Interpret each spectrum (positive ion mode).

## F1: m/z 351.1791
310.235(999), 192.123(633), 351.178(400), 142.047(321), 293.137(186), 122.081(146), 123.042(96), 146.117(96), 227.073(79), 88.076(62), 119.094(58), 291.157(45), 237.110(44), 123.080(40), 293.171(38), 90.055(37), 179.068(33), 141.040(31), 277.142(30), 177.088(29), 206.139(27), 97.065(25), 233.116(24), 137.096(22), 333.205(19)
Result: Ion formula probably C17H28NaO6+. A better scan would help confirm this. Some main peaks are unassigned, so the spectrum may be mixed. RT = 459 s

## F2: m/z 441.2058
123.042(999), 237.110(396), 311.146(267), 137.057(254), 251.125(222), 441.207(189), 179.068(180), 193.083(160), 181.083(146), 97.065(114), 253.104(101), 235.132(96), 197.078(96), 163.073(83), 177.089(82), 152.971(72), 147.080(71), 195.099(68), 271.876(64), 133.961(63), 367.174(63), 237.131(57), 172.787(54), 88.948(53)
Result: Likely magnesium adduct ion: MgC17H34N2O8Na+. (p = 0.56). RT = 458 s

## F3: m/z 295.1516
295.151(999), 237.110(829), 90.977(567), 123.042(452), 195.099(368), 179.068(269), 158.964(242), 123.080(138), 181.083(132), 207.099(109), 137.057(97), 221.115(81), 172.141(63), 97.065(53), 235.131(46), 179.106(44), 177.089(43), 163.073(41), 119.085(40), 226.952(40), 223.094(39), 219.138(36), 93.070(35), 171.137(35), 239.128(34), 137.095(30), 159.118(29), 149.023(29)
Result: Ion formula probably C14H24NaO5+. (p = 0.58). RT = 442 s.
Assigned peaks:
93.070 = C7H9+
97.065 = C6H9O+
119.085 = C9H11+
123.042 = C5H8NaO2+
123.080 = C8H11O+
137.057 = C6H10NaO2+
163.073 = C8H12NaO2+
171.137 = C10H19O2+
177.089 = C9H14NaO2+
179.068 = C8H12NaO3+
179.106 = C11H15O2+
181.083 = C8H14NaO3+
195.099 = C9H16NaO3+
207.099 = C10H16NaO3+ (C4H8O2 lost)
219.138 = C14H19O2+ (H5NaO3 lost)
221.115 = C11H18NaO3+ (C3H6O2 lost)
223.094 = C10H16NaO4+ (C4H8O lost)
235.131 = C12H20NaO3+ (C2H4O2 lost)
237.110 = C11H18NaO4+ (C3H6O lost)
239.128 = C13H19O4+ (CH5NaO lost)
295.151 = C14H24NaO5+ precursor

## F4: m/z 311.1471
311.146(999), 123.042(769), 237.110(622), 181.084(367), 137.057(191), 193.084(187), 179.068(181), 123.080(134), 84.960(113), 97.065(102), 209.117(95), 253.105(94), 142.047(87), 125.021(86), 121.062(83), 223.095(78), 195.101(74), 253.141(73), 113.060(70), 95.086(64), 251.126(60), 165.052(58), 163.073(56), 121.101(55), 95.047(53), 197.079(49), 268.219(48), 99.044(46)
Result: Likely formula C14H24O6 ([M+Na]+, ion C14H24NaO6+). (p = 0.85). RT = 462 s.
Assigned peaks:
95.047 = C4H8NaO+
95.086 = C7H11+
97.065 = C6H9O+
99.044 = C5H7O2+
113.060 = C6H9O2+
121.062 = C6H10NaO+
121.101 = C9H13+
123.042 = C5H8NaO2+
123.080 = C8H11O+
125.021 = C4H6NaO3+
137.057 = C6H10NaO2+
163.073 = C8H12NaO2+
165.052 = C7H10NaO3+
179.068 = C8H12NaO3+
181.084 = C8H14NaO3+
193.084 = C9H14NaO3+
197.079 = C8H14NaO4+
209.117 = C12H17O3+
223.095 = C10H16NaO4+ (C4H8O2 lost)
237.110 = C11H18NaO4+ (C3H6O2 lost)
251.126 = C12H20NaO4+ (C2H4O2 lost)
253.105 = C11H18NaO5+ (C3H6O lost)
253.141 = C12H22NaO4+ (C2H2O2 lost)
311.146 = C14H24NaO6+ precursor

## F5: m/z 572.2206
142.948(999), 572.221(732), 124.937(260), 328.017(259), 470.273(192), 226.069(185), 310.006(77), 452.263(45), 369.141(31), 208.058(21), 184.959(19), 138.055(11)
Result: Tentative formulas, best first: C23H44NO9P2S+ 0.08. RT = 440 s

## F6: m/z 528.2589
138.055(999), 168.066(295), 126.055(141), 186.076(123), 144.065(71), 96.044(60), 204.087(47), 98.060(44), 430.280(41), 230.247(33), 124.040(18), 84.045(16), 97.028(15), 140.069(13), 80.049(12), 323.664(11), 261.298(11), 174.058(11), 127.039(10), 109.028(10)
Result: Ion formula probably C22H43NO11P+. This ion alone may not settle the call. (p = 0.54). RT = 444 s.
Assigned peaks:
96.044 = C5H6NO+
98.060 = C5H8NO+
126.055 = C6H8NO2+
138.055 = C7H8NO2+
144.065 = C6H10NO3+
168.066 = C8H10NO3+
186.076 = C8H12NO4+
204.087 = C8H14NO5+
430.280 = C22H40NO7+ (H3PO4 lost)

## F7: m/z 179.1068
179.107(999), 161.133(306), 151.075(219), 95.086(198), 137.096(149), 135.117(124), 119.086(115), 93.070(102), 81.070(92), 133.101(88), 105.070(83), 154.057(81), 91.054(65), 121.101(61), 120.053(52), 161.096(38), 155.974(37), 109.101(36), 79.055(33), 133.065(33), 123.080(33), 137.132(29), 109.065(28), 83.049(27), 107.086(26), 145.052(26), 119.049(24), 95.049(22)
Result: Likely formula C11H14O2 ([M+H]+, ion C11H15O2+). (p = 0.72). RT = 437 s.
Assigned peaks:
79.055 = C6H7+
81.070 = C6H9+ (C5H6O2 lost)
83.049 = C5H7O+ (C6H8O lost)
91.054 = C7H7+ (C4H8O2 lost)
93.070 = C7H9+ (C4H6O2 lost)
95.049 = C6H7O+ (C5H8O lost)
95.086 = C7H11+ (C4H4O2 lost)
105.070 = C8H9+ (C3H6O2 lost)
107.086 = C8H11+ (C3H4O2 lost)
109.065 = C7H9O+ (C4H6O lost)
109.101 = C8H13+ (C3H2O2 lost)
119.049 = C8H7O+ (C3H8O lost)
119.086 = C9H11+ (C2H4O2 lost)
121.101 = C9H13+ (C2H2O2 lost)
123.080 = C8H11O+ (C3H4O lost)
133.065 = C9H9O+ (C2H6O lost)
133.101 = C10H13+ (CH2O2 lost)
135.117 = C10H15+ (CO2 lost)
137.096 = C9H13O+ (C2H2O lost)
151.075 = C9H11O2+ (C2H4 lost)
161.096 = C11H13O+ (H2O lost)
179.107 = C11H15O2+ precursor

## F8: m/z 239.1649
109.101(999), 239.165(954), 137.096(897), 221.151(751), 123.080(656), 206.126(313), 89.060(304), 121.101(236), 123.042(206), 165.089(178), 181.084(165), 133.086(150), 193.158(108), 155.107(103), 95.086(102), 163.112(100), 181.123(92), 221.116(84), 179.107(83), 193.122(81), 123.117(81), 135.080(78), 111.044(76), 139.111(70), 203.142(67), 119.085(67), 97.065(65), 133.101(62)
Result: Likely formula C14H22O3 ([M+H]+, ion C14H23O3+). (p = 0.90). RT = 431 s.
Assigned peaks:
95.086 = C7H11+
97.065 = C6H9O+
109.101 = C8H13+
111.044 = C6H7O2+
119.085 = C9H11+
121.101 = C9H13+
123.080 = C8H11O+
123.117 = C9H15+
133.101 = C10H13+
135.080 = C9H11O+
137.096 = C9H13O+
139.111 = C9H15O+
155.107 = C9H15O2+ (C5H8O lost)
163.112 = C11H15O+ (C3H8O2 lost)
179.107 = C11H15O2+ (C3H8O lost)
181.123 = C11H17O2+ (C3H6O lost)
193.122 = C12H17O2+ (C2H6O lost)
193.158 = C13H21O+ (CH2O2 lost)
203.142 = C14H19O+ (2 H2O lost)
239.165 = C14H23O3+ precursor

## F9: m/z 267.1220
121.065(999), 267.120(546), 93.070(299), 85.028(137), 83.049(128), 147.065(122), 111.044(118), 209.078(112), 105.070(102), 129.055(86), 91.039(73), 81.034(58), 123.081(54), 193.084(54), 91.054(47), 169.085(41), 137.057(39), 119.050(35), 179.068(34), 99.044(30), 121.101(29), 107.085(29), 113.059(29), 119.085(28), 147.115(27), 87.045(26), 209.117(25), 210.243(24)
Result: Mass differences fit C6H10O4 to 121.065, C6H10O5 to 105.070. Low-mass fragments fit 147.065 C6H11O4+, 129.055 C6H9O3+, 123.081 C8H11O+, 121.065 C8H9O+, 111.044 C6H7O2+, 105.070 C8H9+, 93.070 C7H9+, 91.039 C3H7O3+, 85.028 C4H5O2+, 83.049 C5H7O+, 81.034 C5H5O+. Tentative formulas, best first: C14H19O5+ 0.27. RT = 446 s

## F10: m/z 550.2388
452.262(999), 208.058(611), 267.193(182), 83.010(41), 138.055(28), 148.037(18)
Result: Likely formula C22H42NO11P ([M+Na]+, ion C22H42NNaO11P+). This ion alone may not settle the call. (p = 0.70). RT = 440 s.
Assigned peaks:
83.010 = C2H4NaO2+
208.058 = C8H11NNaO4+
267.193 = C14H28NaO3+
452.262 = C22H39NNaO7+ (H3PO4 lost)

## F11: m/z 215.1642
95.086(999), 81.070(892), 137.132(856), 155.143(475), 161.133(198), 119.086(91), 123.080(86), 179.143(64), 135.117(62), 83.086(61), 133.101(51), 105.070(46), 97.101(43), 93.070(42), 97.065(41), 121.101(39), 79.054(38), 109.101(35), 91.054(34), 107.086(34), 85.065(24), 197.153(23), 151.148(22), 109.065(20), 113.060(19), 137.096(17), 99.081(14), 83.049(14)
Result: Likely formula C12H22O3 ([M+H]+, ion C12H23O3+). (p = 0.96). RT = 433 s.
Assigned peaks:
81.070 = C6H9+
83.086 = C6H11+
93.070 = C7H9+
95.086 = C7H11+
97.065 = C6H9O+
97.101 = C7H13+
105.070 = C8H9+
119.086 = C9H11+ (C3H12O3 lost)
133.101 = C10H13+ (C2H10O3 lost)
135.117 = C10H15+ (C2H8O3 lost)
137.132 = C10H17+ (C2H6O3 lost)
155.143 = C10H19O+ (C2H4O2 lost)
161.133 = C12H17+ (3 H2O lost)
179.143 = C12H19O+ (2 H2O lost)

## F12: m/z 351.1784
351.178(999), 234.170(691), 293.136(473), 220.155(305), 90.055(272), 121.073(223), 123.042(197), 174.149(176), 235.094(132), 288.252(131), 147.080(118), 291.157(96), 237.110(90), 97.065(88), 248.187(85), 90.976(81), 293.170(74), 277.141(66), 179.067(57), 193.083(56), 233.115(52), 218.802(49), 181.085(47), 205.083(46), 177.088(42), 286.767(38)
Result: Ion formula probably C17H28NaO6+. The call may need more than this one scan. RT = 436 s

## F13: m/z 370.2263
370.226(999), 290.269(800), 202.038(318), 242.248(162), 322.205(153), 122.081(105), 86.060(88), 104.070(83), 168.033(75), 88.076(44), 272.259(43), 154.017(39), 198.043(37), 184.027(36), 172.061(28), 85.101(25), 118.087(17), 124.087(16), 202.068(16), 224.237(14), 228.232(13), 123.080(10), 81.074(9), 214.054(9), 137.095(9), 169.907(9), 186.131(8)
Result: Likely formula C16H35NO6S ([M+H]+, ion C16H36NO6S+). Likely class: Organic sulfuric acids and derivatives. (p = 0.90). RT = 460 s.
Structure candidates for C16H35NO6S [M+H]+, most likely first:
CCCCCCCCCCCC[N+]([O-])(CCO)CCOS(=O)(=O)O (in silico) 0.22
not listed 0.78
Assigned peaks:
86.060 = C4H8NO+
88.076 = C4H10NO+
104.070 = C4H10NO2+
122.081 = C4H12NO3+
154.017 = C3H8NO4S+
168.033 = C4H10NO4S+
184.027 = C4H10NO5S+
198.043 = C5H12NO5S+
202.038 = C4H12NO6S+
242.248 = C15H32NO+
272.259 = C16H34NO2+ (H2O4S lost)
290.269 = C16H36NO3+ (SO3 lost)
322.205 = C15H32NO4S+ (CH4O2 lost)
370.226 = C16H36NO6S+ precursor

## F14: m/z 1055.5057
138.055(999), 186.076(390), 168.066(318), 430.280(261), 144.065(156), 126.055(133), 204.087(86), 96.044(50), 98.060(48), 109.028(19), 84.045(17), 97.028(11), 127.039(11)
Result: Ion formula probably C44H85N2O22P2+. This ion alone may not settle the call. (p = 0.71). RT = 440 s.
Assigned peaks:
96.044 = C5H6NO+
98.060 = C5H8NO+
126.055 = C6H8NO2+
138.055 = C7H8NO2+
144.065 = C6H10NO3+
168.066 = C8H10NO3+
186.076 = C8H12NO4+
204.087 = C8H14NO5+

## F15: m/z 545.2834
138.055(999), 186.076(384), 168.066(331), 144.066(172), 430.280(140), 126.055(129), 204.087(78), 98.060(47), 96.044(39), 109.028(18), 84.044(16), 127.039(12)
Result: Likely formula C22H42NO11P ([M+NH4]+, ion C22H46N2O11P+). (p = 0.75). RT = 440 s.
Structure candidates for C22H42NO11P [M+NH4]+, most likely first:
CCCCCCCCCCCC(O)CC(=O)OC1C(O)C(CO)OC(OP(=O)(O)O)C1NC(C)=O 0.28
not listed 0.72
Assigned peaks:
98.060 = C5H8NO+
126.055 = C6H8NO2+
138.055 = C7H8NO2+
144.066 = C6H10NO3+
168.066 = C8H10NO3+
186.076 = C8H12NO4+
204.087 = C8H14NO5+

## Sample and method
Source: Escherichia coli
Instrument: Q Exactive
Preparation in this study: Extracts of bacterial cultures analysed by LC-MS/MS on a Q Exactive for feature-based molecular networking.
Sample metadata: strain: Nissle
Title: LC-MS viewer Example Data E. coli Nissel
Tags: LC-MS viewer, Feature-based Molecular Networking, Metabolomics, Test Data, KO Mutant, E. coli Nissel
Accession: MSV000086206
